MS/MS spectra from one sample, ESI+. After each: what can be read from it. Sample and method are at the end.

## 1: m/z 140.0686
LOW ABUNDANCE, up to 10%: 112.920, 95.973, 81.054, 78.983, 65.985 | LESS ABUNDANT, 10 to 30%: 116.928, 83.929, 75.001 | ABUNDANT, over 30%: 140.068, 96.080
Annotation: The ion is C5H11NNaO2+. A better scan would help confirm this. Eluted at 20.9 min.

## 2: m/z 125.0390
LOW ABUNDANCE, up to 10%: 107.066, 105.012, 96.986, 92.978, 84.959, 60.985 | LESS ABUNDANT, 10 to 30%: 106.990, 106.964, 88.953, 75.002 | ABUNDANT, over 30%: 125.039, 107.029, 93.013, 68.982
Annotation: Likely aluminium adduct ion: AlC2H10O4+. (p = 0.56). Eluted at 21.0 min.

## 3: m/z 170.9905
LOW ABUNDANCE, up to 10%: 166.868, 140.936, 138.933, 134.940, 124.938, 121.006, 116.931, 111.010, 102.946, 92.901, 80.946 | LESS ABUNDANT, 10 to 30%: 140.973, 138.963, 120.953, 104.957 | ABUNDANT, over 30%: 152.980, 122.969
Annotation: Likely inorganic or metal-containing ion. (p = 0.80). Eluted at 21.0 min.

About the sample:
Organism or sample type: Mus musculus
Instrument: 6545 Q-TOF LC/MS
Health: ARDS
Material: bronchoalveolar lavage fluid
Treatment: ARDS, engineered EVs (IL10)
Extract: chloroform-methanol-water (1:3:1)
Latitude and longitude as deposited: 40.00 N, 83.02 W
Data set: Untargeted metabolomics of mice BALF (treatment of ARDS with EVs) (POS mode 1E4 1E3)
